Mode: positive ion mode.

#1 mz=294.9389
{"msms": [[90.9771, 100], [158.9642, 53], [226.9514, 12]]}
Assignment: Reads as inorganic or metal-containing ion. Eluted at 648 s.

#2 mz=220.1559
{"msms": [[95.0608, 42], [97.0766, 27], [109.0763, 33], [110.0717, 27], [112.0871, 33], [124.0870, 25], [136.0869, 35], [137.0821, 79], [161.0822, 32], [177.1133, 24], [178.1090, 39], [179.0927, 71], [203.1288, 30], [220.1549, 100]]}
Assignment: Ion formula probably C11H18N5+. Eluted at 649 s.

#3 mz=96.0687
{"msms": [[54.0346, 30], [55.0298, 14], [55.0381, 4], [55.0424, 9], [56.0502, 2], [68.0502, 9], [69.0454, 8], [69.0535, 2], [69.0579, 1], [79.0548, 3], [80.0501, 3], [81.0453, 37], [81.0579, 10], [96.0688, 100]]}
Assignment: Small ions: 81.0453 C4H5N2+, 80.0501 C5H6N+, 69.0454 C3H5N2+, 68.0502 C4H6N+, 56.0502 C3H6N+, 55.0298 C2H3N2+, 54.0346 C3H4N+. Eluted at 647 s.

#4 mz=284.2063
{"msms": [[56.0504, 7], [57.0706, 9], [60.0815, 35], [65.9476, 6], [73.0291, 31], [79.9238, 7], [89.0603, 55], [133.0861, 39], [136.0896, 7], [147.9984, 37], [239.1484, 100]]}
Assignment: The ion is C12H30NO6+. Eluted at 645 s.

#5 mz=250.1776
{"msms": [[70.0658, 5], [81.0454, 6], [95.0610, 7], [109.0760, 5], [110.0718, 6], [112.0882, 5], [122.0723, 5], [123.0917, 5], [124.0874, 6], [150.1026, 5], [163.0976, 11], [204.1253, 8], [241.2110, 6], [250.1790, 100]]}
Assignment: Ion formula probably C11H20N7+. A better scan would help confirm this. Eluted at 644 s.

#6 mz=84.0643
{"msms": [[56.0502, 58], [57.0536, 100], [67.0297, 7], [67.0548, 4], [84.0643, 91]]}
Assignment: Precursor loses HCN to 57.0536. Eluted at 645 s.

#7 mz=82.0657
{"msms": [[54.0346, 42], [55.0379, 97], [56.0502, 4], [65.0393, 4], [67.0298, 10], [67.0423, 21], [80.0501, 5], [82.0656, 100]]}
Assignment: C5H8N+; most likely C5H7N as [M+H]+. No structure assigned. Eluted at 649 s.

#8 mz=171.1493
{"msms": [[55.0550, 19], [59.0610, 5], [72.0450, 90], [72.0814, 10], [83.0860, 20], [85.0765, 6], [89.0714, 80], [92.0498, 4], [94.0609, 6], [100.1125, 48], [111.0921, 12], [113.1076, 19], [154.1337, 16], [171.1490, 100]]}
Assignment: C9H19N2O+; most likely C9H18N2O as [M+H]+. No structure assigned. Eluted at 646 s.

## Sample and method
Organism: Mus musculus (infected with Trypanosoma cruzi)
Acquired on: Q Exactive
Extract: methanol (100%)
Latitude and longitude as deposited: 35.19 N, 97.44 W
Material: blood plasma
Method: polar C18, positive mode, Q Exactive
Data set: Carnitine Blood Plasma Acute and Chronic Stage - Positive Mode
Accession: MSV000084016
